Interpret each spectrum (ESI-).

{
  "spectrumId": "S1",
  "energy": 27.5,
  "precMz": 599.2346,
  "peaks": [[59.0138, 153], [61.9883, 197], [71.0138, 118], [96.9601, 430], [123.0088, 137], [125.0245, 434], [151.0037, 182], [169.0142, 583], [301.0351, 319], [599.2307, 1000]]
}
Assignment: Small ions: 125.0245 C6H5O3-, 71.0138 C3H3O2-, 59.0138 C2H3O2-. No confident formula. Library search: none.

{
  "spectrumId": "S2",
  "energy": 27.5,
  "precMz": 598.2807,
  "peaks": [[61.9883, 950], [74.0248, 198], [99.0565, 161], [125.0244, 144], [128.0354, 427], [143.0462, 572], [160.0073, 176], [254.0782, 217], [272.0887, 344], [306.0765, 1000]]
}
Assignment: Tentative composition C28H44N3O9S-. Class: Carboxylic acids and derivatives.

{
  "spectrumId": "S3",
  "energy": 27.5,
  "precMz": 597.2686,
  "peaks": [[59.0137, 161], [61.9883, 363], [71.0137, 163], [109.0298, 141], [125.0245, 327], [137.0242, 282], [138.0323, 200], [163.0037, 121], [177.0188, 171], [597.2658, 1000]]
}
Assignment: Small ions: 137.0242 C7H5O3-, 125.0245 C6H5O3-, 109.0298 C6H5O2-, 71.0137 C3H3O2-, 59.0137 C2H3O2-. No confident formula. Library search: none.

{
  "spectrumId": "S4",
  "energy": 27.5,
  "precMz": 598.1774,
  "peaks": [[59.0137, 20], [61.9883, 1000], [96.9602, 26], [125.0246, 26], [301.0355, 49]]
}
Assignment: Candidate ion formulas, none certain: C26H32NO15- (92% of fragment height). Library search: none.

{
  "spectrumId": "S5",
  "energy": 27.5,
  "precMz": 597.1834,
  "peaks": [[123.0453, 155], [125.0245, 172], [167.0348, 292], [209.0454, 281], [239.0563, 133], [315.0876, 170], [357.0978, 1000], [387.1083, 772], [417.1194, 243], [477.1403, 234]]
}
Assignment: Losses from the precursor: C6H12O6 to 417.1194. [M-H]- of C27H34O15; best candidate, uncertain: Phloretin + C-Hex, C-Hex, O=C(CCc1ccc(O)cc1)c1c(O)c(C2OC(CO)C(O)C(O)C2O)c(O)c(C2OC(CO)C(O)C(O)C2O)c1O.
Structure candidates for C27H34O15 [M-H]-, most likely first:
  53% Phloretin + C-Hex, C-Hex, O=C(CCc1ccc(O)cc1)c1c(O)c(C2OC(CO)C(O)C(O)C2O)c(O)c(C2OC(CO)C(O)C(O)C2O)c1O
  47% other

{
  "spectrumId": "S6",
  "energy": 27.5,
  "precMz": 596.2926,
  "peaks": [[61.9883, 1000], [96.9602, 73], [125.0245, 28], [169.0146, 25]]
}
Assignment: Candidate ion formulas, none certain: C27H50NO9S2- (100% of fragment height). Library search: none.

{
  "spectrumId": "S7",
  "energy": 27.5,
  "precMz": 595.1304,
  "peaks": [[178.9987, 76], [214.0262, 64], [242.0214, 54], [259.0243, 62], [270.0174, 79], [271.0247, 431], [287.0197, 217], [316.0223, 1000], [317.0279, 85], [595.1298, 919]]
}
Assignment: Losses from the precursor: C12H20O10 to 271.0247. [M-H]- of C26H28O16; a weak lead is CC1OC(Oc2c(-c3cc(O)c(O)c(O)c3)oc3cc(O)cc(O)c3c2=O)C(OC2OCC(O)C(O)C2O)C(O)C1O or something close to it.

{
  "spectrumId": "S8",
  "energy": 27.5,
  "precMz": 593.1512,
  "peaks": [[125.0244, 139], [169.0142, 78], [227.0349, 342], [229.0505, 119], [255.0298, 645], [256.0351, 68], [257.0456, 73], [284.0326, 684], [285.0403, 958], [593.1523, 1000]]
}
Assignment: [M-H]- of C27H30O15; a weak lead is kaempferol-3-O-rutinoside, CC1OC(OCC2OC(Oc3c(-c4ccc(O)cc4)oc4cc(O)cc(O)c4c3=O)C(O)C(O)C2O)C(O)C(O)C1O or something close to it.
Structure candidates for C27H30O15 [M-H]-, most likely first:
  66% kaempferol-3-O-rutinoside, CC1OC(OCC2OC(Oc3c(-c4ccc(O)cc4)oc4cc(O)cc(O)c4c3=O)C(O)C(O)C2O)C(O)C(O)C1O
  3% Kaempferol-3-O-glucoside-3''-rhamnoside, CC1OC(OC2C(O)C(CO)OC(Oc3c(-c4ccc(O)cc4)oc4cc(O)cc(O)c4c3=O)C2O)C(O)C(O)C1O
  3% Kaempferol-7-O-neohesperidoside, CC1OC(OC2C(Oc3c(-c4ccc(O)cc4)oc4cc(O)cc(O)c4c3=O)OC(CO)C(O)C2O)C(O)C(O)C1O
  28% other

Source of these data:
Species named by the depositors: Calliandra haematocephala
Acquired on: Q Exactive
Study: Reference metabolome of Calliandra haematocephala, several tissues, redundant spectra removed
